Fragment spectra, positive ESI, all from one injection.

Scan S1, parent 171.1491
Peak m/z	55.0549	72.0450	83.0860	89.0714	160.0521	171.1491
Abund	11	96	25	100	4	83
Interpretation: C9H19N2O+; most likely C9H18N2O as [M+H]+. No structure assigned. Estimated probability 0.90. Elutes at 5.3 min.
Annotated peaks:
- 55.0549: C4H7+
- 72.0450: C3H6NO+ (C6H13N lost)
- 83.0860: C6H11+ (C3H8N2O lost)
- 89.0714: C3H9N2O+ (C6H10 lost)
- 171.1491: precursor
Candidates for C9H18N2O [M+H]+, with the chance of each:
- 3-Cyclohexyl-1,1-dimethylurea, CN(C)C(=O)NC1CCCCC1, p=0.28
- other, p=0.72

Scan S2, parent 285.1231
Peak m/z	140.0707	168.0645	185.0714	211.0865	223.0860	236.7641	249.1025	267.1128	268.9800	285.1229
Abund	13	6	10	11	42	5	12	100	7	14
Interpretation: [M+H]+ of C16H16N2O3; a weak lead is Fusarindole D, O=C(CCC(O)CO)c1nccc2c1[nH]c1ccccc12 or something close to it. Estimated probability 0.51. Elutes at 5.3 min.
Annotated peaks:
- 140.0707: C7H10NO2+
- 185.0714: C11H9N2O+
- 211.0865: C13H11N2O+ (C3H6O2 lost)
- 223.0860: C14H11N2O+ (C2H6O2 lost)
- 249.1025: C16H13N2O+ (2 H2O lost)
- 267.1128: C16H15N2O2+ (H2O lost)
- 285.1229: precursor
Candidates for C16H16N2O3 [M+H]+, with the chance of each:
- Fusarindole D, O=C(CCC(O)CO)c1nccc2c1[nH]c1ccccc12, p=0.31
- Fusarindole E, O=C(c1nccc2c1[nH]c1ccccc12)C(O)CCCO, p=0.08
- CC(O)C(O)CC(=O)c1nccc2c1[nH]c1ccccc12 (in silico), p=0.03
- other, p=0.58

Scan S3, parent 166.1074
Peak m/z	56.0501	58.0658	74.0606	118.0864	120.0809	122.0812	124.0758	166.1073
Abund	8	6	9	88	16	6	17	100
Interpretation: Tentatively 2-hydroxy-N,N-bis(2-hydroxyethyl)ethanamine oxide, [O-][N+](CCO)(CCO)CCO (C6H15NO4, [M+H]+). Estimated probability 0.62. Elutes at 5.4 min.
Annotated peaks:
- 56.0501: C3H6N+
- 58.0658: C3H8N+
- 74.0606: C3H8NO+ (C3H8O3 lost)
- 118.0864: C5H12NO2+ (CH4O2 lost)
- 122.0812: C4H12NO3+ (C2H4O lost)
- 166.1073: precursor
Candidates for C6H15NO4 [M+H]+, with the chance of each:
- 2-hydroxy-N,N-bis(2-hydroxyethyl)ethanamine oxide, [O-][N+](CCO)(CCO)CCO, p=0.62
- other, p=0.38

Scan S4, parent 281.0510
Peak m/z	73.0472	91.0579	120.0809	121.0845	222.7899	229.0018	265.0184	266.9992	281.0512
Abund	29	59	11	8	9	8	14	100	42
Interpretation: Likely siloxane background ion. Estimated probability 0.95. Elutes at 5.4 min.

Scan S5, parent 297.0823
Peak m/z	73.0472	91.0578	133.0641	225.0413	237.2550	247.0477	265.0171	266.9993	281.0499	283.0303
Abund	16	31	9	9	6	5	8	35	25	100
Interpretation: Probably not a sample metabolite as such: iron adduct ion, FeC10H25O4S+. Estimated probability 0.68. Elutes at 5.4 min.

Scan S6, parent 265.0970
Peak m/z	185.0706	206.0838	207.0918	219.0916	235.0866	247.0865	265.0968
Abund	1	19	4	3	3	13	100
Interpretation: [M+H]+ of C16H12N2O2, probably Perlolyrine, OCc1ccc(-c2nccc3c2[nH]c2ccccc23)o1. Estimated probability 0.73. Elutes at 5.4 min.
Annotated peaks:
- 185.0706: C11H9N2O+ (C5H4O lost)
- 206.0838: C14H10N2+•
- 207.0918: C14H11N2+ (C2H2O2 lost)
- 219.0916: C15H11N2+ (CH2O2 lost)
- 235.0866: C15H11N2O+ (CH2O lost)
- 247.0865: C16H11N2O+ (H2O lost)
- 265.0968: precursor
Candidates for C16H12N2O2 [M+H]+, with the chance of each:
- Perlolyrine, OCc1ccc(-c2nccc3c2[nH]c2ccccc23)o1, p=0.73
- other, p=0.27

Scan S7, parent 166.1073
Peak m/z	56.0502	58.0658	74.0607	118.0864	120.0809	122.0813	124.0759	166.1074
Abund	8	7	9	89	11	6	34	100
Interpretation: Tentatively 2-hydroxy-N,N-bis(2-hydroxyethyl)ethanamine oxide, [O-][N+](CCO)(CCO)CCO (C6H15NO4, [M+H]+). Estimated probability 0.61. Elutes at 5.4 min.
Annotated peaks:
- 56.0502: C3H6N+
- 58.0658: C3H8N+
- 74.0607: C3H8NO+ (C3H8O3 lost)
- 118.0864: C5H12NO2+ (CH4O2 lost)
- 122.0813: C4H12NO3+ (C2H4O lost)
- 166.1074: precursor
Candidates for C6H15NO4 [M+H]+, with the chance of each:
- 2-hydroxy-N,N-bis(2-hydroxyethyl)ethanamine oxide, [O-][N+](CCO)(CCO)CCO, p=0.61
- other, p=0.39

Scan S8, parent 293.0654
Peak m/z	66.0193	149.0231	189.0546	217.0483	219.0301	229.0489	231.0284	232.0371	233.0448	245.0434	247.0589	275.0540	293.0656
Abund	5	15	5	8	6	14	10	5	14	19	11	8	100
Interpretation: C14H13O7+; most likely C14H12O7 as [M+H]+. No structure assigned. Estimated probability 0.93. Elutes at 5.5 min.
Annotated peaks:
- 149.0231: C8H5O3+
- 189.0546: C11H9O3+
- 229.0489: C13H9O4+ (CH2O2 + H2O lost)
- 231.0284: C12H7O5+ (C2H6O2 lost)
- 232.0371: C12H8O5+•
- 233.0448: C12H9O5+ (C2H4O2 lost)
- 293.0656: precursor

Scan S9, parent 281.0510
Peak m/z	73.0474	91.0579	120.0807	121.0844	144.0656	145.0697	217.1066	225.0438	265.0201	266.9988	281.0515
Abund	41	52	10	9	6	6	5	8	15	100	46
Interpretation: Likely siloxane background ion. Estimated probability 0.95. Elutes at 5.5 min.

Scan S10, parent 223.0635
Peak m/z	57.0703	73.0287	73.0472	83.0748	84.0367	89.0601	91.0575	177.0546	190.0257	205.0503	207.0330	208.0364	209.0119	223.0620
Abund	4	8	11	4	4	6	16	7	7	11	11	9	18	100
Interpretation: By mass alone: 89.0601 C4H9O2+, 73.0287 C3H5O2+, 57.0703 C4H9+. Possible markers: 89.0601 (polyethylene glycol unit). Elutes at 5.5 min.

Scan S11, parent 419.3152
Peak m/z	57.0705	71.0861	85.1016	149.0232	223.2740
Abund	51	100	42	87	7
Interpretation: By mass alone: 149.0232 C8H5O3+, 85.1016 C6H13+. Possible markers: 149.0232 (phthalate). Elutes at 5.5 min.

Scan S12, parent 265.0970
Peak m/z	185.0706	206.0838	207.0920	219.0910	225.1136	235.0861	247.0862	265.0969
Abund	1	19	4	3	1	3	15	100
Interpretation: [M+H]+ of C16H12N2O2, probably Perlolyrine, OCc1ccc(-c2nccc3c2[nH]c2ccccc23)o1. Estimated probability 0.73. Elutes at 5.5 min.
Annotated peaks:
- 185.0706: C11H9N2O+ (C5H4O lost)
- 206.0838: C14H10N2+•
- 207.0920: C14H11N2+ (C2H2O2 lost)
- 219.0910: C15H11N2+ (CH2O2 lost)
- 235.0861: C15H11N2O+ (CH2O lost)
- 247.0862: C16H11N2O+ (H2O lost)
- 265.0969: precursor
Candidates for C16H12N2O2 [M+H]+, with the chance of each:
- Perlolyrine, OCc1ccc(-c2nccc3c2[nH]c2ccccc23)o1, p=0.73
- other, p=0.27

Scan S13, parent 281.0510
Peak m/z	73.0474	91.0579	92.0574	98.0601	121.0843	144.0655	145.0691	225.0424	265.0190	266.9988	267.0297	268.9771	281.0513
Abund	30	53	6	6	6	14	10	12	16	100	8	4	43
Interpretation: Likely siloxane background ion. Estimated probability 0.95. Elutes at 5.6 min.

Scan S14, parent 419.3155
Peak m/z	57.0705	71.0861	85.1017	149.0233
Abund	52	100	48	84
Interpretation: By mass alone: 149.0233 C8H5O3+, 85.1017 C6H13+. Possible markers: 149.0233 (phthalate). Elutes at 5.6 min.

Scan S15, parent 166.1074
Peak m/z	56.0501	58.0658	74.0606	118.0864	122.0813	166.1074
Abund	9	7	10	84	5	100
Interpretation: Tentatively 2-hydroxy-N,N-bis(2-hydroxyethyl)ethanamine oxide, [O-][N+](CCO)(CCO)CCO (C6H15NO4, [M+H]+). Estimated probability 0.63. Elutes at 5.6 min.
Annotated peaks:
- 56.0501: C3H6N+
- 58.0658: C3H8N+
- 74.0606: C3H8NO+ (C3H8O3 lost)
- 118.0864: C5H12NO2+ (CH4O2 lost)
- 122.0813: C4H12NO3+ (C2H4O lost)
- 166.1074: precursor
Candidates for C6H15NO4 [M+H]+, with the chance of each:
- 2-hydroxy-N,N-bis(2-hydroxyethyl)ethanamine oxide, [O-][N+](CCO)(CCO)CCO, p=0.63
- other, p=0.37

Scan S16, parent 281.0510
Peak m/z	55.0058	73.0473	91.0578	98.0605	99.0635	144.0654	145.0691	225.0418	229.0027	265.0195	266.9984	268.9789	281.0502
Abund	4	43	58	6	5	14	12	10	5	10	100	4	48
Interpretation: Likely siloxane background ion. Estimated probability 0.95. Elutes at 5.7 min.

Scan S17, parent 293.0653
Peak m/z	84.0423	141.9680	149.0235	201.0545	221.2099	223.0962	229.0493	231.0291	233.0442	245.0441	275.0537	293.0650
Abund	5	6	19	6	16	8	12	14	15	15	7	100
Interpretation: C14H13O7+; most likely C14H12O7 as [M+H]+. No structure assigned. Estimated probability 0.89. Elutes at 5.7 min.
Annotated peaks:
- 149.0235: C8H5O3+
- 201.0545: C12H9O3+ (C2H4O4 lost)
- 229.0493: C13H9O4+ (CH2O2 + H2O lost)
- 231.0291: C12H7O5+ (C2H6O2 lost)
- 233.0442: C12H9O5+ (C2H4O2 lost)
- 245.0441: C13H9O5+ (CH4O2 lost)
- 293.0650: precursor

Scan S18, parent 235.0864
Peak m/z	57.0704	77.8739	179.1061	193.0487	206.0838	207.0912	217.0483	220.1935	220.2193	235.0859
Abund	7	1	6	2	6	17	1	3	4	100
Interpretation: Best ion formula, uncertain: C15H11N2O+. The call may need more than this one scan. Estimated probability 0.84. Elutes at 5.7 min.
Annotated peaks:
- 206.0838: C14H10N2+•
- 207.0912: C14H11N2+ (CO lost)
- 235.0859: precursor

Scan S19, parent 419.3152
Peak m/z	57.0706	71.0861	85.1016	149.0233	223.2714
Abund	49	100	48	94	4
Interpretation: By mass alone: 85.1016 C6H13+, 71.0861 C5H11+. Elutes at 5.7 min.

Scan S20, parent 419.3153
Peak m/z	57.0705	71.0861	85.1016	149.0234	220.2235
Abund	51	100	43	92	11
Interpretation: By mass alone: 85.1016 C6H13+, 71.0861 C5H11+. Elutes at 5.8 min.

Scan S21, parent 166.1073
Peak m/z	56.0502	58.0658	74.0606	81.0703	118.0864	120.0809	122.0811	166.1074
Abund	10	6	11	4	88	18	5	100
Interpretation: Tentatively 2-hydroxy-N,N-bis(2-hydroxyethyl)ethanamine oxide, [O-][N+](CCO)(CCO)CCO (C6H15NO4, [M+H]+). Estimated probability 0.63. Elutes at 5.8 min.
Annotated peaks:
- 56.0502: C3H6N+
- 58.0658: C3H8N+
- 74.0606: C3H8NO+ (C3H8O3 lost)
- 118.0864: C5H12NO2+ (CH4O2 lost)
- 122.0811: C4H12NO3+ (C2H4O lost)
- 166.1074: precursor
Candidates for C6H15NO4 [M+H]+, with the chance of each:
- 2-hydroxy-N,N-bis(2-hydroxyethyl)ethanamine oxide, [O-][N+](CCO)(CCO)CCO, p=0.63
- other, p=0.37

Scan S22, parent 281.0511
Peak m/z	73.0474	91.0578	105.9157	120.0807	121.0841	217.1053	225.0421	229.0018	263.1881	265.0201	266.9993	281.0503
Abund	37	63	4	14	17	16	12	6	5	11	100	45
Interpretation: Likely siloxane background ion. Estimated probability 0.95. Elutes at 5.8 min.

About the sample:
Source: Botrytis cinerea
Acquired on: Q Exactive HF
Method: native metabolomics, Q Exactive HF
Treatment: monoculture
Title: 20220712- Native metabolomics
